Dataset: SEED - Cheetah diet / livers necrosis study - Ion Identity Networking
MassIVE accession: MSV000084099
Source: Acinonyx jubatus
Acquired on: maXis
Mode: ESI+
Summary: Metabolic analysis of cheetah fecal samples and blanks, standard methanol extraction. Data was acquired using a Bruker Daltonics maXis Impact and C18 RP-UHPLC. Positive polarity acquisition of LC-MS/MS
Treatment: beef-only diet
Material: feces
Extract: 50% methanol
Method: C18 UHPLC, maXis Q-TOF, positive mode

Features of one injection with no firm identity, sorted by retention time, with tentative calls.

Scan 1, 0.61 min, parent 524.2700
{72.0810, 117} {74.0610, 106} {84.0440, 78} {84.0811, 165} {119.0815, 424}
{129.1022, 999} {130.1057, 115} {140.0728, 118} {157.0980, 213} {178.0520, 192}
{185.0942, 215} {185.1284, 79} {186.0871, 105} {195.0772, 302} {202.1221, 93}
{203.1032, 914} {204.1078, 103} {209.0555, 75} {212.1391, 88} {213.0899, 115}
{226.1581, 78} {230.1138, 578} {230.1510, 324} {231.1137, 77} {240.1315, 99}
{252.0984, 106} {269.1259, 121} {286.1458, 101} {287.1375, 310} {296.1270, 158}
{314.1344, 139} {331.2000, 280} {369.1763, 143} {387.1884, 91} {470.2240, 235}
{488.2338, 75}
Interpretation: By mass alone: 119.0815 C4H11N2O2+, 84.0811 C5H10N+, 84.0440 C4H6NO+, 74.0610 C3H8NO+, 72.0810 C4H10N+. Often a marker: 84.0811 (lysine or pipecolate immonium); isomers are possible. No confident formula. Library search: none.

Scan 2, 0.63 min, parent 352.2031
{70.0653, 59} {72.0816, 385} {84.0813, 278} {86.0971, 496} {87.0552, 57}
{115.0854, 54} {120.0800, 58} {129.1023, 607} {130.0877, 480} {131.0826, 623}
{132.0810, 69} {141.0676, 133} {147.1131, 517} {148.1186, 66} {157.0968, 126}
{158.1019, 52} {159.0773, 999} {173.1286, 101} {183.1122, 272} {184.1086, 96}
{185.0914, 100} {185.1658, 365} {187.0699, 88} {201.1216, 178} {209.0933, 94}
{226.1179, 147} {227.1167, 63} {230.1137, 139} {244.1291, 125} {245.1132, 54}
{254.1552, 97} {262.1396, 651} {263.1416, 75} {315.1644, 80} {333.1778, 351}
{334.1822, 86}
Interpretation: By mass alone: 147.1131 C6H15N2O2+, 132.0810 C9H10N+, 87.0552 C3H7N2O+, 86.0971 C5H12N+, 84.0813 C5H10N+, 72.0816 C4H10N+, 70.0653 C4H8N+. Often a marker: 86.0971 (leucine or isoleucine immonium), 84.0813 (lysine or pipecolate immonium); isomers are possible. No confident formula. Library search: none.

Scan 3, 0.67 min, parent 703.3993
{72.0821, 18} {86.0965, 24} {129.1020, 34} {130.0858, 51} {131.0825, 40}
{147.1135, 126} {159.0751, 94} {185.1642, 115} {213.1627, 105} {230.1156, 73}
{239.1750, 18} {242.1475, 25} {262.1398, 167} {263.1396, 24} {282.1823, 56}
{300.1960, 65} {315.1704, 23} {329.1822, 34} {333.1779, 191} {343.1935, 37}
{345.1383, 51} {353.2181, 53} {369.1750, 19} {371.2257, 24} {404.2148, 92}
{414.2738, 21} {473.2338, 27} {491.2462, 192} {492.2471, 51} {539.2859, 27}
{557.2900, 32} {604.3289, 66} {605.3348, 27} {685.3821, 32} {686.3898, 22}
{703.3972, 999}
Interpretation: C30H55N8O11+; most likely C30H54N8O11 as [M+H]+. No structure assigned. Class: Carboxylic acids and derivatives. (p = 0.87).
Candidates for C30H54N8O11 [M+H]+, with the chance of each: CC(C)CC(NC(=O)C(N)C(C)C)C(=O)NC(CO)C(=O)NC(C)C(=O)NC(C)C(=O)NC(CC(=O)O)C(=O)NC(CCCCN)C(=O)O (in silico), p=0.08; CCC(C)C(NC(=O)C(N)C(C)C)C(=O)NC(CO)C(=O)NC(C)C(=O)NC(C)C(=O)NC(CC(=O)O)C(=O)NC(CCCCN)C(=O)O (in silico), p=0.06; none of these, p=0.86
Annotated peaks: m/z 86.0965 C5H12N+; m/z 129.1020 C6H13N2O+; m/z 130.0858 C6H12NO2+; m/z 131.0825 C5H11N2O2+; m/z 147.1135 C6H15N2O2+; m/z 242.1475 C6H20N5O5+; m/z 262.1398 C10H20N3O5+; m/z 263.1396 C14H19N2O3+; m/z 282.1823 C14H24N3O3+; m/z 300.1960 C19H26NO2+; m/z 315.1704 C18H23N2O3+; m/z 473.2338 C14H33N8O10+; m/z 557.2900 C19H41N8O11+; m/z 604.3289 C25H46N7O10+; m/z 703.3972 precursor

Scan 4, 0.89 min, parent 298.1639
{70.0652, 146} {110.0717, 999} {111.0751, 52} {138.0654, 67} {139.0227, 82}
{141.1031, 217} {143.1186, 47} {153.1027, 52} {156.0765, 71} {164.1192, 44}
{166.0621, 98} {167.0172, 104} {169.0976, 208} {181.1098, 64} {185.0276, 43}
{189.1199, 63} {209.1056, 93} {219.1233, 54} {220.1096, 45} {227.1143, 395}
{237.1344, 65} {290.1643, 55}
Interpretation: Tentative composition C13H25NNaO5+. This ion alone may not settle the call.

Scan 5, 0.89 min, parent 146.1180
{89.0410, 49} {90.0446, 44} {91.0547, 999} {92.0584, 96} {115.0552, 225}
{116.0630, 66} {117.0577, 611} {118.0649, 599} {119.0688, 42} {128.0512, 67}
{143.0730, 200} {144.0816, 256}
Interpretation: Composition C7H16NO2+; not identified further. Some main peaks are unassigned, so the spectrum may be mixed.

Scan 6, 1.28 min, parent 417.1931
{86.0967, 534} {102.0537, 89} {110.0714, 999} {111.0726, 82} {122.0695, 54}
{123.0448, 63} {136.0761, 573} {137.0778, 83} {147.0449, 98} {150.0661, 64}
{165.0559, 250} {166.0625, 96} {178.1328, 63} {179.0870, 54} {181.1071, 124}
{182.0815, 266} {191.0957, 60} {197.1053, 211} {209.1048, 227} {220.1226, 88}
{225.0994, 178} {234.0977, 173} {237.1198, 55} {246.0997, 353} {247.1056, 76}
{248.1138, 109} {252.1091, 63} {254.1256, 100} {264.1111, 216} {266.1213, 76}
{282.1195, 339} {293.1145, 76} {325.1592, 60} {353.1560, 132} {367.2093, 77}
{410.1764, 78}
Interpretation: By mass alone: 123.0448 C7H7O2+, 110.0714 C5H8N3+, 86.0967 C5H12N+. Often a marker: 110.0714 (histidine immonium), 86.0967 (leucine or isoleucine immonium); isomers are possible. No confident formula. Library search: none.

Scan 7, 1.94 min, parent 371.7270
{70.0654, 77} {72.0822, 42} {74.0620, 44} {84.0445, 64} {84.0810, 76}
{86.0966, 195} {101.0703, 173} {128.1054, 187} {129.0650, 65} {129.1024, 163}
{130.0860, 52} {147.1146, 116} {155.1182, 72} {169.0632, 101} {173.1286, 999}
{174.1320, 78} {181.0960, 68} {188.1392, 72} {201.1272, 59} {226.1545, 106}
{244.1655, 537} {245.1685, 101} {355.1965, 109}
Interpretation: By mass alone: 86.0966 C5H12N+, 84.0810 C5H10N+, 84.0445 C4H6NO+, 70.0654 C4H8N+. Often a marker: 86.0966 (leucine or isoleucine immonium); isomers are possible. No confident formula. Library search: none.

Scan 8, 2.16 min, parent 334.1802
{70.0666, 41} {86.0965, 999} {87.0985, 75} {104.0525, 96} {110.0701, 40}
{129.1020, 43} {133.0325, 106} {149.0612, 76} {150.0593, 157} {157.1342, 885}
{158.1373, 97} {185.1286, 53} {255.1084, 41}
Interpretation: [M+H]+ of C14H27N3O4S; a weak lead is Ala-Leu-Met, CSCCC(NC(=O)C(CC(C)C)NC(=O)C(C)N)C(=O)O or something close to it. (p = 0.51).
Candidates for C14H27N3O4S [M+H]+, with the chance of each: Ala-Leu-Met, CSCCC(NC(=O)C(CC(C)C)NC(=O)C(C)N)C(=O)O, p=0.10; Ala-Ile-Met, CCC(C)C(NC(=O)C(C)N)C(=O)NC(CCSC)C(=O)O, p=0.10; none of these, p=0.80
Annotated peaks: m/z 86.0965 C5H12N+; m/z 104.0525 C4H10NS+; m/z 129.1020 C6H13N2O+; m/z 133.0325 C5H9O2S+; m/z 149.0612 C9H9O2+; m/z 150.0593 C5H12NO2S+; m/z 157.1342 C8H17N2O+; m/z 185.1286 C9H17N2O2+

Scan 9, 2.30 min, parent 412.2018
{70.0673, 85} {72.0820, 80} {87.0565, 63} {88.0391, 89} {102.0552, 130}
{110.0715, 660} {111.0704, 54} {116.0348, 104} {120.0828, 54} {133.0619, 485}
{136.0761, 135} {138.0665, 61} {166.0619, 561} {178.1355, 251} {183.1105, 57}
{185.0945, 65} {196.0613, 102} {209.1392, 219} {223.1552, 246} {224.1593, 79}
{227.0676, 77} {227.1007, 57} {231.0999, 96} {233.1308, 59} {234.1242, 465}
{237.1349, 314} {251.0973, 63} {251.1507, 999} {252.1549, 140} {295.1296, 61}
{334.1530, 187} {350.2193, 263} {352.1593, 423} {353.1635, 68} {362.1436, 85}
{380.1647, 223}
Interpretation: By mass alone: 138.0665 C6H8N3O+, 116.0348 C4H6NO3+, 110.0715 C5H8N3+, 102.0552 C4H8NO2+, 88.0391 C3H6NO2+, 87.0565 C3H7N2O+. Often a marker: 110.0715 (histidine immonium); isomers are possible. Tentative formulas, best first: C18H30N5O4S+ (95% of fragment height). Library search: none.

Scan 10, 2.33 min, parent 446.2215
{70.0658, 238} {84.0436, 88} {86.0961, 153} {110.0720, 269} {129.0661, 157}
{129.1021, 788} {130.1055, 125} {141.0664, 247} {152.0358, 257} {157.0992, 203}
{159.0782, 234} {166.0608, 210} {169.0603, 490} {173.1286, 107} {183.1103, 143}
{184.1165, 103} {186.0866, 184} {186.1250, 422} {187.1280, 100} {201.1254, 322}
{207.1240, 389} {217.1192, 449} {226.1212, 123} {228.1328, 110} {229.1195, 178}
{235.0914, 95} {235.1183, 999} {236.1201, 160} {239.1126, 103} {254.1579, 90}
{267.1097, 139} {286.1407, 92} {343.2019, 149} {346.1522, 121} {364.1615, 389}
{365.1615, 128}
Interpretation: By mass alone: 141.0664 C6H9N2O2+, 129.0661 C5H9N2O2+, 86.0961 C5H12N+, 70.0658 C4H8N+. Often a marker: 86.0961 (leucine or isoleucine immonium), 70.0658 (proline immonium); isomers are possible. No confident formula. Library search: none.

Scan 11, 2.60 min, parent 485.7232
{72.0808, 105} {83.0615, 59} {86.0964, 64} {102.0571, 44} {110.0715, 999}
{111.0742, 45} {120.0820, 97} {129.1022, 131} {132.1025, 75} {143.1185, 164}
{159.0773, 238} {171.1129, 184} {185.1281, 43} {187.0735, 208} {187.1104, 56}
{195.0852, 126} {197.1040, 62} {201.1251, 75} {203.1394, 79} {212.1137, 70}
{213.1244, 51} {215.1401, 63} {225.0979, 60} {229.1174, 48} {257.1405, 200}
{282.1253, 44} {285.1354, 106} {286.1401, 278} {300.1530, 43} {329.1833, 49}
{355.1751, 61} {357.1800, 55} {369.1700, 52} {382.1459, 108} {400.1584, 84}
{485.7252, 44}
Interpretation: By mass alone: 143.1185 C7H15N2O+, 132.1025 C6H14NO2+, 120.0820 C8H10N+, 110.0715 C5H8N3+, 86.0964 C5H12N+, 83.0615 C4H7N2+, 72.0808 C4H10N+. Often a marker: 110.0715 (histidine immonium); isomers are possible. No confident formula. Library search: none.

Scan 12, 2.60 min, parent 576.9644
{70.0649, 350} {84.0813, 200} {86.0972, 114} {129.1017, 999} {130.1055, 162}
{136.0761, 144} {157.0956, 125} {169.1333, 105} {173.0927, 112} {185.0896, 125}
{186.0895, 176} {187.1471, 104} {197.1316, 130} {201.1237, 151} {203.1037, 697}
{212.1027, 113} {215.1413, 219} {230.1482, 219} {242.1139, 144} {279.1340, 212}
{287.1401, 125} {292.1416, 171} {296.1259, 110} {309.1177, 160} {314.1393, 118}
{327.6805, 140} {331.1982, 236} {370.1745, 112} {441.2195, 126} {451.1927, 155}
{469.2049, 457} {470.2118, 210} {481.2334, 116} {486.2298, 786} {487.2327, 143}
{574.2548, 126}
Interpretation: By mass alone: 173.0927 C7H13N2O3+, 136.0761 C8H10NO+, 86.0972 C5H12N+, 84.0813 C5H10N+, 70.0649 C4H8N+. Often a marker: 84.0813 (lysine or pipecolate immonium), 70.0649 (proline immonium); isomers are possible. No confident formula. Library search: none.

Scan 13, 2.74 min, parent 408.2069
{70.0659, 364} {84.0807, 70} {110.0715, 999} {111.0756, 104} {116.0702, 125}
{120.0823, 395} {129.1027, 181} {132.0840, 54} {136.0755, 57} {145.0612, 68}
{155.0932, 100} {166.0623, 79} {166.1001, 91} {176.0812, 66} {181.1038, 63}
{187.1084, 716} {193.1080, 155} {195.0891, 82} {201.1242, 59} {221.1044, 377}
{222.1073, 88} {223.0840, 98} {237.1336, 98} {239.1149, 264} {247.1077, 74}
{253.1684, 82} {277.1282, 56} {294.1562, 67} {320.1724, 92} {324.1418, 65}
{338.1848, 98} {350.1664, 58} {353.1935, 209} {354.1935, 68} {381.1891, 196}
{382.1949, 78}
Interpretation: By mass alone: 155.0932 C6H11N4O+, 145.0612 C5H9N2O3+, 129.1027 C6H13N2O+, 116.0702 C5H10NO2+, 110.0715 C5H8N3+, 84.0807 C5H10N+, 70.0659 C4H8N+. Often a marker: 110.0715 (histidine immonium), 70.0659 (proline immonium); isomers are possible. No confident formula. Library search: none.

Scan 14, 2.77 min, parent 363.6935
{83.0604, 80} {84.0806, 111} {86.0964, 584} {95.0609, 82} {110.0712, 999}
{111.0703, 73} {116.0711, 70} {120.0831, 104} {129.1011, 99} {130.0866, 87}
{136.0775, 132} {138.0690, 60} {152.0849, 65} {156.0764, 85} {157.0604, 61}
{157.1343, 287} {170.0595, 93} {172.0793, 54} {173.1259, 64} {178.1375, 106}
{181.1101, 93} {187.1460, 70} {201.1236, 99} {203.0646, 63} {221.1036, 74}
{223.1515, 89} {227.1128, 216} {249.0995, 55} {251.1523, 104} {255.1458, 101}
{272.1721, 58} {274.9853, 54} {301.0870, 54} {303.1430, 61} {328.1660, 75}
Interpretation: By mass alone: 157.1343 C8H17N2O+, 116.0711 C5H10NO2+, 110.0712 C5H8N3+, 95.0609 C5H7N2+, 86.0964 C5H12N+, 84.0806 C5H10N+, 83.0604 C4H7N2+. Often a marker: 110.0712 (histidine immonium), 86.0964 (leucine or isoleucine immonium); isomers are possible. No confident formula. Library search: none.

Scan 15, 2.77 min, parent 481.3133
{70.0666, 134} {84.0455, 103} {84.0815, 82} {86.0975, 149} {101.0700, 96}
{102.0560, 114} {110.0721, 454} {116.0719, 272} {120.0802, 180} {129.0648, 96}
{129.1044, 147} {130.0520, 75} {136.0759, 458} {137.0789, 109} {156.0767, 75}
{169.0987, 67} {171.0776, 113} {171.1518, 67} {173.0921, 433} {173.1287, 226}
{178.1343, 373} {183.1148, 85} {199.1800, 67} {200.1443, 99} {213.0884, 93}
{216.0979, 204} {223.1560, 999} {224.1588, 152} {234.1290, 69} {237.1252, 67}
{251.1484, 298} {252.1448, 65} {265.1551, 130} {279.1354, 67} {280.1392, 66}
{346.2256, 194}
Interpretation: C23H41N6O5+; most likely C23H40N6O5 as [M+H]+. No structure assigned. This scan alone may not settle the call. (p = 0.87).
Annotated peaks: m/z 84.0455 C4H6NO+; m/z 84.0815 C5H10N+; m/z 86.0975 C5H12N+; m/z 102.0560 C4H8NO2+; m/z 110.0721 C5H8N3+; m/z 116.0719 C5H10NO2+; m/z 120.0802 C8H10N+; m/z 136.0759 C8H10NO+; m/z 156.0767 C6H10N3O2+; m/z 169.0987 C8H13N2O2+; m/z 171.0776 C7H11N2O3+; m/z 173.0921 C7H13N2O3+; m/z 173.1287 C8H17N2O2+; m/z 178.1343 C10H16N3+; m/z 200.1443 C14H18N+; m/z 216.0979 C8H14N3O4+; m/z 234.1290 C17H16N+; m/z 237.1252 C12H17N2O3+; m/z 265.1551 C14H21N2O3+; m/z 279.1354 C14H19N2O4+; m/z 346.2256 C18H28N5O2+

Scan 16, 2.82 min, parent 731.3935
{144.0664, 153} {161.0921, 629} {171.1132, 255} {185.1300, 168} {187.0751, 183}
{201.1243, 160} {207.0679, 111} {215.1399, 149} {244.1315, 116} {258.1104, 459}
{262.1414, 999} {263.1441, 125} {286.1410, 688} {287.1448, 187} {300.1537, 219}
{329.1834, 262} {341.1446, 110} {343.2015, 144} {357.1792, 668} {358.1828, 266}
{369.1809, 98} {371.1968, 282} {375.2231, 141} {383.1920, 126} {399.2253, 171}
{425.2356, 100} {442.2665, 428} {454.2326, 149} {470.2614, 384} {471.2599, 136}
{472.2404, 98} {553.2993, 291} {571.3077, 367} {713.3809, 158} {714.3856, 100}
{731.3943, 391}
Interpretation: By mass alone: 161.0921 C6H13N2O3+, 144.0664 C6H10NO3+. Tentative formulas, best first: C42H55N2O9+ (100% of fragment height). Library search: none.
